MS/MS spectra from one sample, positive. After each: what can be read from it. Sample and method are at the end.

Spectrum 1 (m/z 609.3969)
70.065	35	C4H8N+
71.068	2
86.096	18	C5H12N+
98.060	3
126.055	4	C6H8NO2+
183.149	81	C10H19N2O+
184.153	8
189.123	11	C8H17N2O3+
211.144	59	C11H19N2O2+
212.147	5
229.155	4	C11H21N2O3+
286.176	40	C13H24N3O4+
287.181	5
306.218	5
308.196	2
324.227	3
399.260	2
609.397	100	precursor
What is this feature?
Tentatively CCC(C)C(N)C(=O)NC(CC(C)C)C(=O)N1CCCC1C(=O)NC(C(=O)N1CCCC1C(=O)NC(C)C(=O)O)C(C)C or a related isomer (C30H52N6O7, [M+H]+). Class: Polypeptides. Elutes at 348 s.

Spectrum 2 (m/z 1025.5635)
70.065	4	C4H8N+
169.133	10	C9H17N2O+
197.128	14	C10H17N2O2+
217.133	2	C13H17N2O+
227.102	2
229.117	3	C10H17N2O4+
245.127	4	C14H17N2O2+
294.180	4	C15H24N3O3+
342.180	7	C19H24N3O3+
344.180	12
358.212	4
413.254	3
427.269	3
441.249	7
454.228	6
455.220	3
455.264	14
456.267	4
472.240	5
472.292	3
486.270	7
526.339	4
554.333	10
555.333	5
571.361	3
583.323	24
584.326	7
585.331	2
654.396	5
655.399	2
682.391	23
683.394	8
827.428	4
926.496	7	C45H68N9O12+
927.499	3
1025.565	100	precursor
Annotation?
Tentative composition C50H77N10O13+. Elutes at 357 s.

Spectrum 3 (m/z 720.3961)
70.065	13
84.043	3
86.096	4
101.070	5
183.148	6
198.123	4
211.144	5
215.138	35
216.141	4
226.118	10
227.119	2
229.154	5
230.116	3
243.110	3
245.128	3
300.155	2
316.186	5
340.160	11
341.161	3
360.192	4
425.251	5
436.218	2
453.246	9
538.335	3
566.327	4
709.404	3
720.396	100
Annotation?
Small ions: 101.070 C4H9N2O+, 86.096 C5H12N+, 84.043 C4H6NO+, 70.065 C4H8N+. Commonly read as 70.065 (proline immonium), though other structures fit. Elutes at 352 s.

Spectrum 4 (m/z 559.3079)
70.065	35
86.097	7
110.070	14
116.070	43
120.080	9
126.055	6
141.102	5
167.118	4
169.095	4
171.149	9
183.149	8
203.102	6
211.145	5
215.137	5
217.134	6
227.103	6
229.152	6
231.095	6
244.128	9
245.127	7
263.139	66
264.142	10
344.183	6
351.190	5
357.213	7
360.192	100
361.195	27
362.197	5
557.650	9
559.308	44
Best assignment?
Small ions: 171.149 C9H19N2O+, 120.080 C8H10N+, 116.070 C5H10NO2+, 110.070 C5H8N3+, 86.097 C5H12N+, 70.065 C4H8N+. Commonly read as 70.065 (proline immonium), though other structures fit. Elutes at 354 s.

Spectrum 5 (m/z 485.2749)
70.065	14	C4H8N+
72.081	2
84.044	2
84.080	4	C5H10N+
86.096	9	C5H12N+
105.069	5	C8H9+
132.080	100	C9H10N+
133.083	9
183.149	2
185.164	3
201.138	47	C13H17N2+
202.142	7
215.138	5	C10H19N2O3+
229.133	21	C14H17N2O+
230.136	3
241.154	23	C12H21N2O3+
242.157	3
257.128	53	C15H17N2O2+
258.131	9
354.181	4
388.224	4
485.275	35	precursor
Identity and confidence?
Ion C26H37N4O5+, likely [M+H]+ of C26H36N4O5; structure open. Class: Carboxylic acids and derivatives. Elutes at 353 s.

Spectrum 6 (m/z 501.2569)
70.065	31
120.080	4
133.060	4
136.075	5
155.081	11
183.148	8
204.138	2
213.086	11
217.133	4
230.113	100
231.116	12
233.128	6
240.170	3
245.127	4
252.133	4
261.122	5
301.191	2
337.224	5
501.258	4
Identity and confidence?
Tentative formulas, best first: C27H37N2O7+ (score 0.28, explains 93%). Small ions: 70.065 C4H8N+. Commonly read as 70.065 (proline immonium), though other structures fit. Elutes at 355 s.

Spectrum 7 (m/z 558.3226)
70.065	45	C4H8N+
72.080	5	C4H10N+
86.096	18	C5H12N+
98.060	4
110.071	21	C5H8N3+
116.070	49	C5H10NO2+
117.072	5
120.080	7	C8H10N+
126.055	6	C6H8NO2+
166.085	4	C9H12NO2+
167.118	4	C9H15N2O+
169.132	8
171.149	6	C9H19N2O+
183.149	17	C10H19N2O+
184.152	4
195.112	5	C10H15N2O2+
199.144	4	C10H19N2O2+
203.102	7	C8H15N2O4+
211.143	14	C11H19N2O2+
223.156	4
229.154	10	C11H21N2O3+
231.095	6
244.129	9	C10H18N3O4+
251.149	5
263.138	64	C14H19N2O3+
264.142	9
332.144	5
344.180	5	C15H26N3O6+
351.190	7	C18H27N2O5+
360.191	100	C19H26N3O4+
361.196	17
363.177	6
555.834	11
556.337	28
558.326	31	precursor
Best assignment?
Tentatively CC(C)C(N)C(=O)NC(C(=O)N1CCCC1C(=O)N1CCCC1C(=O)NC(Cc1ccccc1)C(=O)O)C(C)C or a related isomer (C29H43N5O6, [M+H]+). This scan alone may not settle the call. Elutes at 356 s.
Possible structures for C29H43N5O6 [M+H]+ (probability): CC(C)C(N)C(=O)NC(C(=O)N1CCCC1C(=O)N1CCCC1C(=O)NC(Cc1ccccc1)C(=O)O)C(C)C (0.55) | none of these (0.45)

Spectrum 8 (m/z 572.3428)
70.065	46	C4H8N+
71.068	2
72.080	7	C4H10N+
98.060	10	C5H8NO+
120.080	18	C8H10N+
121.084	1
126.054	12	C6H8NO2+
141.138	1
167.118	3	C9H15N2O+
169.133	21	C9H17N2O+
170.136	2
195.112	6	C10H15N2O2+
197.128	21	C10H17N2O2+
198.131	2
217.133	30	C13H17N2O+
218.137	4
245.128	20	C14H17N2O2+
246.131	3
263.138	4	C14H19N2O3+
279.170	16	C15H23N2O3+
280.173	3
294.181	2	C15H24N3O3+
342.181	3	C19H24N3O3+
360.192	6
361.195	1
376.222	23	C20H30N3O4+
377.226	5
441.249	2
473.276	23	C25H37N4O5+
474.280	6
572.343	100	precursor
Best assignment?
Tentatively CC(C)CC(NC(=O)C(Cc1ccccc1)NC(=O)C1CCCN1C(=O)C1CCCN1C(=O)C(N)C(C)C)C(=O)O or a related isomer (C30H45N5O6, [M+H]+). Class: Polypeptides. Elutes at 354 s.
Possible structures for C30H45N5O6 [M+H]+ (probability): CC(C)CC(NC(=O)C(Cc1ccccc1)NC(=O)C1CCCN1C(=O)C1CCCN1C(=O)C(N)C(C)C)C(=O)O (0.62) | none of these (0.38)

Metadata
Species: Burkholderia
MS platform: impact
Sample: extract: solid-phase extraction; time: 48 h; medium: LB
Title: Burkholderia trimethoprim LB
